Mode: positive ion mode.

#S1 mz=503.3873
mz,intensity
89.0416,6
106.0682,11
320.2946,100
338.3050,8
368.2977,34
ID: Tentative formulas, best first: C27H55N2O4S+, score 0.56. Under C27H55N2O4S+: peaks explained: 368.2977 C22H42NOS+, 338.3050 C21H40NO2+, 320.2946 C21H38NO+, 106.0682 C4H12NS+, 89.0416 C4H9S+. Eluted at 1081 s.

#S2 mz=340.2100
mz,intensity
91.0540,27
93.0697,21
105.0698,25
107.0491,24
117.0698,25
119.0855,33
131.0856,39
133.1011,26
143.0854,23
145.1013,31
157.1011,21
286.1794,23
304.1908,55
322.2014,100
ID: Small ions: 157.1011 C12H13+, 145.1013 C11H13+, 143.0854 C11H11+, 133.1011 C10H13+, 131.0856 C10H11+, 119.0855 C9H11+, 117.0698 C9H9+, 107.0491 C7H7O+, 105.0698 C8H9+, 93.0697 C7H9+, 91.0540 C7H7+. Often a marker: 91.0540 (benzyl or tropylium); isomers are possible. Eluted at 586 s.

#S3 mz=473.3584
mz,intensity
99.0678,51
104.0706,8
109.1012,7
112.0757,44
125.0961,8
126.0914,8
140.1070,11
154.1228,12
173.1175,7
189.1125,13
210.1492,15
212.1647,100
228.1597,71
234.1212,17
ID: Tentative formulas, best first: C25H49N2O6+, score 0.79. Under C25H49N2O6+: main product ions: 228.1597 C12H22NO3+, 212.1647 C12H22NO2+, 210.1492 C12H20NO2+, 189.1125 C9H17O4+, 173.1175 C9H17O3+, 154.1228 C9H16NO+, 140.1070 C8H14NO+, 126.0914 C7H12NO+, 125.0961 C8H13O+, 112.0757 C6H10NO+, 109.1012 C8H13+, 104.0706 C4H10NO2+. Eluted at 1051 s.

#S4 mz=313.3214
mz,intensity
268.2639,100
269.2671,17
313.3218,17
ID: [M+H]+ of C19H40N2O; probably N-[3-(dimethylamino)propyl]tetradecanamide, CCCCCCCCCCCCCC(=O)NCCCN(C)C or a near isomer. Eluted at 881 s.
Peak assignments: 268.2639 C17H34NO+ loss of C2H7N; 313.3218 precursor
Candidates for C19H40N2O [M+H]+, with the chance of each: 0.81 N-[3-(dimethylamino)propyl]tetradecanamide, CCCCCCCCCCCCCC(=O)NCCCN(C)C; 0.19 not listed

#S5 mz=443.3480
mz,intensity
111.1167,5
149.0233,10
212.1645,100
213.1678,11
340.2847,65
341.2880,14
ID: Tentative formulas, best first: C24H47N2O5+, score 0.88. The first would be C24H46N2O5 as [M+H]+. Under C24H47N2O5+: assigned ions: 340.2847 C20H38NO3+, 212.1645 C12H22NO2+, 149.0233 C8H5O3+, 111.1167 C8H15+. Eluted at 824 s.

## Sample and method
Source given for the study: environmental samples
Instrument: Q Exactive
Preparation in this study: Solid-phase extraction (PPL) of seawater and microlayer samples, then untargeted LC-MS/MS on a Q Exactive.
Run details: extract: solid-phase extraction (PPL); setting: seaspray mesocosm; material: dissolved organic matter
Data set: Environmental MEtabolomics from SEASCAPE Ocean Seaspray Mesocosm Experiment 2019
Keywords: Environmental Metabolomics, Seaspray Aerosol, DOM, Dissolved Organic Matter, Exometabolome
